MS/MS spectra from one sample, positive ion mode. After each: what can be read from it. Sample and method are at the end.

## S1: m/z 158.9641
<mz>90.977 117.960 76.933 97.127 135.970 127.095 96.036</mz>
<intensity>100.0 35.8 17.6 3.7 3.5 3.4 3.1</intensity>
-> Likely inorganic or metal-containing ion. Retention time: 535 s.

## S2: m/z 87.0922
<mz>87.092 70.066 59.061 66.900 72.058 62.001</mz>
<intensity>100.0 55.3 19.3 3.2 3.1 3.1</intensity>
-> Assigned ions: 70.066 C4H8N+, 59.061 C2H7N2+. C4H11N2+; most likely C4H10N2 as [M+H]+. No structure assigned. Retention time: 541 s.

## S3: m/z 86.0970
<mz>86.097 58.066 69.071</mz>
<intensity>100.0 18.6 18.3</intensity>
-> C5H12N+; most likely C5H11N as [M+H]+. No structure assigned. Retention time: 529 s.
Possible structures for C5H11N [M+H]+ (probability): Piperidine, C1CCNCC1: 0.36; other: 0.64

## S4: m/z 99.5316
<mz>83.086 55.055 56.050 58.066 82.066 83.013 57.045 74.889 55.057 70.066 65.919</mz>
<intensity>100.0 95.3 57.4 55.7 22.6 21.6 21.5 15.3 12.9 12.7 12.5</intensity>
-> Not annotated. Retention time: 530 s.

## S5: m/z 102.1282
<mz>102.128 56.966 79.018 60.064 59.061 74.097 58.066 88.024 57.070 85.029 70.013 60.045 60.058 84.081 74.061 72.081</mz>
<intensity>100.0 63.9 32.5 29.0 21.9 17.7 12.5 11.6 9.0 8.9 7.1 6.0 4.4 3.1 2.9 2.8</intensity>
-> Best ion formula, uncertain: C6H16N+. Retention time: 542 s.

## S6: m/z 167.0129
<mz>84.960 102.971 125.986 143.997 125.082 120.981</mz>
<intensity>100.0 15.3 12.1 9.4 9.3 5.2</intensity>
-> Likely inorganic or metal-containing ion. Retention time: 528 s.

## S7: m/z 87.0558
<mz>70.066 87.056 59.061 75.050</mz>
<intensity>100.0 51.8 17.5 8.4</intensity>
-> The ion is C3H7N2O+. This scan alone may not settle the call. Retention time: 532 s.

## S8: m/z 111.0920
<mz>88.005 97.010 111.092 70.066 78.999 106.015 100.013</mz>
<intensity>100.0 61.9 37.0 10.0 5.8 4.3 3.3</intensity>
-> The ion is C6H11N2+. This scan alone may not settle the call. Some main peaks are unassigned, so the spectrum may be mixed. Retention time: 528 s.

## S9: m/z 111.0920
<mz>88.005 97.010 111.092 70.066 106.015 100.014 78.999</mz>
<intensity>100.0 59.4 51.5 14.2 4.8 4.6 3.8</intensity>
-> The ion is C6H11N2+. This scan alone may not settle the call. Some main peaks are unassigned, so the spectrum may be mixed. Retention time: 539 s.

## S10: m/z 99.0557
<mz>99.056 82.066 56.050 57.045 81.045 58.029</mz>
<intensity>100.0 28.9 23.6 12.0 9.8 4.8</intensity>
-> C4H7N2O+; most likely C4H6N2O as [M+H]+. No structure assigned. Retention time: 529 s.

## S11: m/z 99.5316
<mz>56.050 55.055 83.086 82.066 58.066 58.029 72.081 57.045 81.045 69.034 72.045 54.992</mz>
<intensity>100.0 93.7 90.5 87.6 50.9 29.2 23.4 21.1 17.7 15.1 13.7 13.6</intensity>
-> Unassigned. Retention time: 541 s.

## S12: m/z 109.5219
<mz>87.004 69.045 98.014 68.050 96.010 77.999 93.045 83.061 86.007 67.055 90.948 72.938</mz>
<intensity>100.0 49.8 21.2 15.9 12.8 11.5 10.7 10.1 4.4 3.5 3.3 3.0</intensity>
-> Unknown. Retention time: 536 s.

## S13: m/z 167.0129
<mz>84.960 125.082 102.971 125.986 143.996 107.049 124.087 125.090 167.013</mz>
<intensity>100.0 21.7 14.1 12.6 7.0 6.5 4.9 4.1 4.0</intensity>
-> Likely inorganic or metal-containing ion. Retention time: 539 s.

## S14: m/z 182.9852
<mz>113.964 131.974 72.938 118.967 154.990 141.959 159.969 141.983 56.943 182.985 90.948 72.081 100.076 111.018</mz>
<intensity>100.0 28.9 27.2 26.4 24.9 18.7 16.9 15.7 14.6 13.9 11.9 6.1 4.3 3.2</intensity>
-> Likely inorganic or metal-containing ion. Retention time: 533 s.

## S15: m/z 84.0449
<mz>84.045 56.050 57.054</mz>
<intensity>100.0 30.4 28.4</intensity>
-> C4H6NO+; most likely C4H5NO as [M+H]+. No structure assigned. This scan alone may not settle the call. Retention time: 543 s.

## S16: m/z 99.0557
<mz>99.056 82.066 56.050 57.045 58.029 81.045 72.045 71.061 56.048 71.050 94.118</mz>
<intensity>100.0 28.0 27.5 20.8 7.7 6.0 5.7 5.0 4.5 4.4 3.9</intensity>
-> C4H7N2O+; most likely C4H6N2O as [M+H]+. No structure assigned. Retention time: 539 s.

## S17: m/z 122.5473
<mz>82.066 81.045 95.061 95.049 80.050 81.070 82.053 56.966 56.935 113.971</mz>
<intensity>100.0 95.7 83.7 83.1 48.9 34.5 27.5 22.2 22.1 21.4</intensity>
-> Not annotated. Retention time: 536 s.

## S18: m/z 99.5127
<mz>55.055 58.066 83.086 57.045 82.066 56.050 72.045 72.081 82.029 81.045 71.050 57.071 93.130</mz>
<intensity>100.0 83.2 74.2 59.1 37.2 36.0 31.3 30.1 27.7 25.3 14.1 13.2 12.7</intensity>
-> No annotation. Retention time: 534 s.

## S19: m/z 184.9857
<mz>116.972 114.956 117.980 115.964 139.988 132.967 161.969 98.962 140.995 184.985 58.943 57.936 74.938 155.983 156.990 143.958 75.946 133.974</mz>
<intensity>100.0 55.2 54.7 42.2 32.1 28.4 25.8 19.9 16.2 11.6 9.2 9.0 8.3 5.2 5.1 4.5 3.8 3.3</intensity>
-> Likely inorganic or metal-containing ion. Retention time: 533 s.

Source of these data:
Acquired on: Q Exactive Plus
This injection: state: NC; setting: city: Wilmington; material: backyard soil; method: C18 reverse phase, positive mode, Q Exactive Plus; extract: methanol/dichloromethane/ethyl acetate/acetonitrile 1:1:1:1
Title: Universtiy of Oklahoma USA soils 2019
MassIVE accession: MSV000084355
